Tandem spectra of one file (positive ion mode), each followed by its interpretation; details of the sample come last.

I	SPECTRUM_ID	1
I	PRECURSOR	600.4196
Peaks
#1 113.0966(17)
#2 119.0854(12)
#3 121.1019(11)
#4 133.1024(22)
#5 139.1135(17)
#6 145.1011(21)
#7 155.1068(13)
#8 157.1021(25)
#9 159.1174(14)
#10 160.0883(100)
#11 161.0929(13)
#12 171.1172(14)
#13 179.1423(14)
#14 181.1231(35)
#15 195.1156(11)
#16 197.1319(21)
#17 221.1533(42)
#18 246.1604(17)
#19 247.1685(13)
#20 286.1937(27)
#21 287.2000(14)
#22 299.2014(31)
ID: Small ions: 157.1021 C12H13+, 145.1011 C11H13+, 113.0966 C7H13O+. It comes off at 568 s.

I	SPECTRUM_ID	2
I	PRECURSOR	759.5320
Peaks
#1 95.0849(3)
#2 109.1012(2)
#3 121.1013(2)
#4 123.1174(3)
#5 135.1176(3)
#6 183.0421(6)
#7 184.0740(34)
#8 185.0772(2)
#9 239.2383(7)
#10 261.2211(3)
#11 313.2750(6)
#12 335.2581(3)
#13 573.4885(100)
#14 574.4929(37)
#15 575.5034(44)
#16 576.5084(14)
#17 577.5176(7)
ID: Candidate ion formulas, none certain: C47H71N2O6+ 0.10. It comes off at 606 s.

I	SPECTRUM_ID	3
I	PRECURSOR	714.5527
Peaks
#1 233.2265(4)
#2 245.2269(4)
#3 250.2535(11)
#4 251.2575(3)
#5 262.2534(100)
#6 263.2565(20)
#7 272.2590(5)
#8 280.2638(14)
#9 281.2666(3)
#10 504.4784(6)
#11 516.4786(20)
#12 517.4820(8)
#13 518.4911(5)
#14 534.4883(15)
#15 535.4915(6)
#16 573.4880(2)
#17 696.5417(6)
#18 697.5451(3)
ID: Neutral losses: C6H12O6 to 534.4883. A weak lead: HexCer 34:2;O3, C40H75NO9, [M+H]+. (p = 0.53). It comes off at 599 s.

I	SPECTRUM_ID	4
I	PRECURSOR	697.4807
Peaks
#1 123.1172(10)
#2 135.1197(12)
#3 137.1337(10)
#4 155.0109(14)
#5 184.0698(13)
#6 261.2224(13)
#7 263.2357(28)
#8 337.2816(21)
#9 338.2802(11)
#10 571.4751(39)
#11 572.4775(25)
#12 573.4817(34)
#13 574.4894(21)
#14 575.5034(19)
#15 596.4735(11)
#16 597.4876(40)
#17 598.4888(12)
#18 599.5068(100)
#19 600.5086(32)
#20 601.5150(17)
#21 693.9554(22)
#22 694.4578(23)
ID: Likely formula C39H69O8P ([M+H]+, ion C39H70O8P+). (p = 0.83). It comes off at 558 s.

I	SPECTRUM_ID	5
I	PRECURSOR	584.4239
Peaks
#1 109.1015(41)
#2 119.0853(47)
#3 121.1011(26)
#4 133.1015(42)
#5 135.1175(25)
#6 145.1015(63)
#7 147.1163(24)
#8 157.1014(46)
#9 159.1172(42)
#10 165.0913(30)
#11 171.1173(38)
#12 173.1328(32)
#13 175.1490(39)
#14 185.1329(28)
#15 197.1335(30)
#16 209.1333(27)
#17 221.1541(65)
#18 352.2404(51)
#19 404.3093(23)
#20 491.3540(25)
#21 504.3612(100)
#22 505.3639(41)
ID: Small ions: 157.1014 C12H13+, 145.1015 C11H13+, 119.0853 C9H11+. Candidate ion formulas, none certain: C36H59NO3P+ 0.11. It comes off at 564 s.

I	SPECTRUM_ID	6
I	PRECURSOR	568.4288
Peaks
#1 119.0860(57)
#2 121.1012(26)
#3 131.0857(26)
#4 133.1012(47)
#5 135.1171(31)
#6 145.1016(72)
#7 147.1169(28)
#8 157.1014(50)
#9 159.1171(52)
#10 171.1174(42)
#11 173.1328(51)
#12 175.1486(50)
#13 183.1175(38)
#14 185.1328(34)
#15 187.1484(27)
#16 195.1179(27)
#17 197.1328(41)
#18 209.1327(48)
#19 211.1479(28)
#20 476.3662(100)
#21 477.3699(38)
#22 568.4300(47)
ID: Small ions: 159.1171 C12H15+, 145.1016 C11H13+, 119.0860 C9H11+. Candidate ion formulas, none certain: C36H59NO2P+ 0.14. It comes off at 581 s.

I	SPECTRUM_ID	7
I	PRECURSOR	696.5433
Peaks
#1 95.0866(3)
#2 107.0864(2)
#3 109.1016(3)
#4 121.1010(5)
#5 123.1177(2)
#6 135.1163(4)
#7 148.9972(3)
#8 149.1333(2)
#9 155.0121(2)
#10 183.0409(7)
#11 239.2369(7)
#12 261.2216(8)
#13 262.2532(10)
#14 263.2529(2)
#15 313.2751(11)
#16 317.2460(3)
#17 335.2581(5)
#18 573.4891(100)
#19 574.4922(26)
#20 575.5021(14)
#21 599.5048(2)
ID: Tentative composition C40H74NO8+. (p = 0.52). It comes off at 599 s.

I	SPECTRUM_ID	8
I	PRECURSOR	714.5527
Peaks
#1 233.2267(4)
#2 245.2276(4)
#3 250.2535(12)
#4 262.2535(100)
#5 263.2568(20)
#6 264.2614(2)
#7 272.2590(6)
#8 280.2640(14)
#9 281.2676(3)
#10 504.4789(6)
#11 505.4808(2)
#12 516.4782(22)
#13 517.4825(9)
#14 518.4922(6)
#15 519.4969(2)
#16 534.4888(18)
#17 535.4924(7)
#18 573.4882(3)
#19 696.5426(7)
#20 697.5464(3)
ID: Neutral losses: C6H12O6 to 534.4888. A weak lead: HexCer 34:2;O3, C40H75NO9, [M+H]+. (p = 0.53). It comes off at 597 s.

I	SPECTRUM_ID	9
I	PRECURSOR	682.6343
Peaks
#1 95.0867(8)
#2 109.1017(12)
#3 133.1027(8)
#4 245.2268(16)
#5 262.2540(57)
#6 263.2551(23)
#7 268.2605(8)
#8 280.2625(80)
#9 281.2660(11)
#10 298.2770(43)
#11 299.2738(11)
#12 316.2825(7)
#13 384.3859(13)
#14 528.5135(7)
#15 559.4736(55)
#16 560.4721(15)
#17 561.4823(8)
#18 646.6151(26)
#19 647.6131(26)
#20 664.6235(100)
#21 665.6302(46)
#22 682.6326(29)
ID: Neutral losses: H2O to 664.6235, 2 H2O to 646.6151. Likely formula C42H83NO5 ([M+H]+, ion C42H84NO5+). (p = 0.97). It comes off at 573 s.

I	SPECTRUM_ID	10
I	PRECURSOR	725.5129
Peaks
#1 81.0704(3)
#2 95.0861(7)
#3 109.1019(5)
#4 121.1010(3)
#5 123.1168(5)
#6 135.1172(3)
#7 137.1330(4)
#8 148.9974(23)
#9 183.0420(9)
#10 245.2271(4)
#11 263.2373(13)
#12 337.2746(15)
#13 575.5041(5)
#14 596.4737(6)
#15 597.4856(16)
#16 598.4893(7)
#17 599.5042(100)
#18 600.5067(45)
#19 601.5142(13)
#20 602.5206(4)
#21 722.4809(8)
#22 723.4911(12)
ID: Likely formula C41H73O8P ([M+H]+, ion C41H74O8P+). (p = 0.98). It comes off at 613 s.
Candidates for C41H73O8P [M+H]+, with the chance of each: CCCCCC=CCC=CCCCCCCCC(=O)OCC(COP(=O)(O)OCC)OC(=O)CCCCCCCC=CCC=CCCCCC (30%) | CCC=CCC=CCC=CCCCCCCCCCC(=O)OC(COC(=O)CCCCCCCC=CCCCCCC)COP(=O)(O)OCC (9%) | not listed (61%)

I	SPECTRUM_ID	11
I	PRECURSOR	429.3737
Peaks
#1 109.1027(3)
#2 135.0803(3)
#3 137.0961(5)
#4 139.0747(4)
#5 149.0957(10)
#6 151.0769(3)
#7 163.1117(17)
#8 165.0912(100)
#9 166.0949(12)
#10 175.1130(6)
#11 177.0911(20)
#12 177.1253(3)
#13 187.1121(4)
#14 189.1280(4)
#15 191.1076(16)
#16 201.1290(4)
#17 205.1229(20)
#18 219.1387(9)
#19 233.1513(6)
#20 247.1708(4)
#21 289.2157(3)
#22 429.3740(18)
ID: Likely formula C29H48O2 ([M+H]+, ion C29H49O2+). (p = 0.73). It comes off at 640 s.
Candidates for C29H48O2 [M+H]+, with the chance of each: C=C(C)CCCC(C)CCCC(C)CCCC1(C)CCc2c(C)c(O)c(C)c(C)c2O1 (30%) | C=C(C)C(CCC(C)CCCC(C)C)CCC1(C)CCc2c(C)c(O)c(C)c(C)c2O1 (3%) | not listed (67%)

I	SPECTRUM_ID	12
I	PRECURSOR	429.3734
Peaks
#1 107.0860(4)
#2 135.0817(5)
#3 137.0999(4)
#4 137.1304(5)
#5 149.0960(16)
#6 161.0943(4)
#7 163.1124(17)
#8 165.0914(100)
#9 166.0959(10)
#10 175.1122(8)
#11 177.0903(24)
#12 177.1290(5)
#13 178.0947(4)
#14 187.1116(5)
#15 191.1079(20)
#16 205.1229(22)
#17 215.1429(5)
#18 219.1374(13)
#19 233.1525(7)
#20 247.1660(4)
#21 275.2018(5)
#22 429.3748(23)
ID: Likely formula C29H48O2 ([M+H]+, ion C29H49O2+). (p = 0.73). It comes off at 636 s.
Candidates for C29H48O2 [M+H]+, with the chance of each: C=C(C)CCCC(C)CCCC(C)CCCC1(C)CCc2c(C)c(O)c(C)c(C)c2O1 (30%) | C=C(C)C(CCC(C)CCCC(C)C)CCC1(C)CCc2c(C)c(O)c(C)c(C)c2O1 (3%) | not listed (67%)

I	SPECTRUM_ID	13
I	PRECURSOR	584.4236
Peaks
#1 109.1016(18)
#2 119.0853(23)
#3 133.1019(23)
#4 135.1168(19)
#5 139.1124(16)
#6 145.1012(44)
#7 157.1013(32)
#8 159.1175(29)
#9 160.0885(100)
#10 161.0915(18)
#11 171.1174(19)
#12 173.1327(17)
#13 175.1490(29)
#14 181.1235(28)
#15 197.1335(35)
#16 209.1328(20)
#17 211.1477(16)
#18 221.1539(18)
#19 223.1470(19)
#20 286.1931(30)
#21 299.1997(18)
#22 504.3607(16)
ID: Small ions: 159.1175 C12H15+, 157.1013 C12H13+, 145.1012 C11H13+. Candidate ion formulas, none certain: C36H59NO3P+ 0.09. It comes off at 576 s.

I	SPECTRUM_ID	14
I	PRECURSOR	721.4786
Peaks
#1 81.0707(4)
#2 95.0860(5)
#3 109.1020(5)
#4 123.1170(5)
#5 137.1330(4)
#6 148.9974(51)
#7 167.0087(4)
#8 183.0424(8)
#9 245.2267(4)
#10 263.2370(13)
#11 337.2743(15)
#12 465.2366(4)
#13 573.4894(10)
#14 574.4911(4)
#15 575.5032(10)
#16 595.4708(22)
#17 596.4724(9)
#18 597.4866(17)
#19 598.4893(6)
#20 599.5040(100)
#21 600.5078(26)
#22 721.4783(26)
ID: Likely formula C39H71O8P ([M+Na]+, ion C39H71NaO8P+). Class: Glycerophospholipids. (p = 0.88). It comes off at 626 s.
Candidates for C39H71O8P [M+Na]+, with the chance of each: CCC=CCC=CCC=CCCCCCCCC(=O)OC(COC(=O)CCCCCCCCCCCCCCC)COP(=O)(O)OCC (30%) | CCCCCC=CCCCCCCCC(=O)OCC(COP(=O)(O)OCC)OC(=O)CCCCCCCC=CCC=CCCCCCC (5%) | CCC=CCC=CCC=CCCCCCCCCCC(=O)OC(COC(=O)CCCCCCCCCCCCC)COP(=O)(O)OCC (4%) | not listed (61%)

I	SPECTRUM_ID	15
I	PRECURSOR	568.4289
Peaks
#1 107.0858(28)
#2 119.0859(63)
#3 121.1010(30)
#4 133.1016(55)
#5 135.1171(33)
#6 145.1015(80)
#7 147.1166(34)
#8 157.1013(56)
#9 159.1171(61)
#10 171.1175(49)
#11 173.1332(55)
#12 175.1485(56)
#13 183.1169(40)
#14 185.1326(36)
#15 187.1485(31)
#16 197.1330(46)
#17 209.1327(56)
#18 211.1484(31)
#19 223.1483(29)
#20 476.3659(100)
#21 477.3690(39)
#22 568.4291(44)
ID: Small ions: 159.1171 C12H15+, 145.1015 C11H13+, 119.0859 C9H11+. Candidate ion formulas, none certain: C36H59NO2P+ 0.14. It comes off at 582 s.

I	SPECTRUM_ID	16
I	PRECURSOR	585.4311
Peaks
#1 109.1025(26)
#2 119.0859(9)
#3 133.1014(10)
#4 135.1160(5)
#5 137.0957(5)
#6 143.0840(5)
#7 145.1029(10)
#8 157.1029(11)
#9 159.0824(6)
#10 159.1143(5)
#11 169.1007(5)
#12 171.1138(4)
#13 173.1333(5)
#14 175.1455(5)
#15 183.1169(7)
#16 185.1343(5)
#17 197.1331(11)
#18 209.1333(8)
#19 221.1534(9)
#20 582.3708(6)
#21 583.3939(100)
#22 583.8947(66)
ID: Composition C40H57O3+; not identified further. A better scan would help confirm this. Some main peaks are unassigned, so the spectrum may be mixed. It comes off at 561 s.

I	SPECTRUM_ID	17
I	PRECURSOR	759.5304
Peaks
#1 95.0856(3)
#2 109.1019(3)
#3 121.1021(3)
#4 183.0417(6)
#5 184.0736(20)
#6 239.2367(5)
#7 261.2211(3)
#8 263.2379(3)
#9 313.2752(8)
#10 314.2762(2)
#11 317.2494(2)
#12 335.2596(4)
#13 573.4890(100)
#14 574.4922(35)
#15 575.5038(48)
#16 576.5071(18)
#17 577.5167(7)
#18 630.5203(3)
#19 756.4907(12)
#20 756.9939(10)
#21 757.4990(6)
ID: Candidate ion formulas, none certain: C40H76N2O9P+ 0.12. It comes off at 621 s.

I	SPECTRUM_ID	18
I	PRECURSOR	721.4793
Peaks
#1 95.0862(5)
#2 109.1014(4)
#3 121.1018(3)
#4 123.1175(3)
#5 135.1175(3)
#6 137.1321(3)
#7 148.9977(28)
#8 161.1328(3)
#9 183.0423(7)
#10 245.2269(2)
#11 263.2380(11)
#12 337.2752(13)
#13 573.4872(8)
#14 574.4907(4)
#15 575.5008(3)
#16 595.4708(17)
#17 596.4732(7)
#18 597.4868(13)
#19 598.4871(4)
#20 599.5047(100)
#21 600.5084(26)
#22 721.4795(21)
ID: Likely formula C39H71O8P ([M+Na]+, ion C39H71NaO8P+). (p = 0.88). It comes off at 593 s.
Candidates for C39H71O8P [M+Na]+, with the chance of each: CCC=CCC=CCC=CCCCCCCCC(=O)OC(COC(=O)CCCCCCCCCCCCCCC)COP(=O)(O)OCC (30%) | CCCCCC=CCCCCCCCC(=O)OCC(COP(=O)(O)OCC)OC(=O)CCCCCCCC=CCC=CCCCCCC (5%) | CCC=CCC=CCC=CCCCCCCCCCC(=O)OC(COC(=O)CCCCCCCCCCCCC)COP(=O)(O)OCC (4%) | not listed (61%)

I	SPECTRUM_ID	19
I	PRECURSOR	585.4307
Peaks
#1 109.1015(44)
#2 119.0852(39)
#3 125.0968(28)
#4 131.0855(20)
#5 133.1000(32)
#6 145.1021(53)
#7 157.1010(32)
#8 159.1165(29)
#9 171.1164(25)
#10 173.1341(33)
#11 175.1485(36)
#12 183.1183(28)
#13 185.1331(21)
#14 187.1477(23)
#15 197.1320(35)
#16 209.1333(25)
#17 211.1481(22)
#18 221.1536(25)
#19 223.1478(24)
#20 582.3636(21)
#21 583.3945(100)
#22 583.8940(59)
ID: Composition C40H57O3+; not identified further. (p = 0.98). It comes off at 560 s.

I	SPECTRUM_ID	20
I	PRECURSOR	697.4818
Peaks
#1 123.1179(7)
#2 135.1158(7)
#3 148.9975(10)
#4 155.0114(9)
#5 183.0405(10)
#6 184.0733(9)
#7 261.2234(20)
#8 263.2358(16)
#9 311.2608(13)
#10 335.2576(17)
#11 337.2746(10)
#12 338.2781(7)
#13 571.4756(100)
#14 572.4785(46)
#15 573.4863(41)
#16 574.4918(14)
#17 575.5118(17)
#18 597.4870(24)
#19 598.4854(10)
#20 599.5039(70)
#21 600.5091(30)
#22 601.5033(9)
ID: Neutral losses: H3PO4 to 599.5039. Likely formula C39H69O8P ([M+H]+, ion C39H70O8P+). (p = 0.85). It comes off at 563 s.

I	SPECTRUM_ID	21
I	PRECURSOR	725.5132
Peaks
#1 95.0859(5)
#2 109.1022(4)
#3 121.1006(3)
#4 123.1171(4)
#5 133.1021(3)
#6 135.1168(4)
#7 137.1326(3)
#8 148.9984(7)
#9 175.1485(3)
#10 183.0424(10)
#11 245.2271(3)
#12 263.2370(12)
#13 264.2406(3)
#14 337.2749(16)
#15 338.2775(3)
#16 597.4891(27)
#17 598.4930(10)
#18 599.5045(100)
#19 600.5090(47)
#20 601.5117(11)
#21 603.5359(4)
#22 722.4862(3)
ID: Likely formula C41H73O8P ([M+H]+, ion C41H74O8P+). (p = 0.98). It comes off at 583 s.
Candidates for C41H73O8P [M+H]+, with the chance of each: CCCCCC=CCC=CCCCCCCCC(=O)OCC(COP(=O)(O)OCC)OC(=O)CCCCCCCC=CCC=CCCCCC (30%) | CCC=CCC=CCC=CCCCCCCCCCC(=O)OC(COC(=O)CCCCCCCC=CCCCCCC)COP(=O)(O)OCC (9%) | not listed (61%)

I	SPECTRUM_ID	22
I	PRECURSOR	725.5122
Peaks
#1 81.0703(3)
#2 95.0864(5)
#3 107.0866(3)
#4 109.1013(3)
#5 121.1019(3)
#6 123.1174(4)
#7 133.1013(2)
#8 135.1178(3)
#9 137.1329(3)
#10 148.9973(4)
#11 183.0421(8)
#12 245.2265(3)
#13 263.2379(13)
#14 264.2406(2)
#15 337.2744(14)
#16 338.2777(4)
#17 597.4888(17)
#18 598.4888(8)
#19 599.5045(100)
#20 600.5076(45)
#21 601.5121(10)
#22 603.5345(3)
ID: Likely formula C41H73O8P ([M+H]+, ion C41H74O8P+). (p = 0.98). It comes off at 584 s.
Candidates for C41H73O8P [M+H]+, with the chance of each: CCCCCC=CCC=CCCCCCCCC(=O)OCC(COP(=O)(O)OCC)OC(=O)CCCCCCCC=CCC=CCCCCC (30%) | CCC=CCC=CCC=CCCCCCCCCCC(=O)OC(COC(=O)CCCCCCCC=CCCCCCC)COP(=O)(O)OCC (9%) | not listed (61%)

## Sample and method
Source given for the study: food metagenome
MS platform: maXis
Material: Pepper_sweet_red_raw
Data set: Qemistree Food data set with inputs
Keywords: food, metabolome, Global FoodOmics
MassIVE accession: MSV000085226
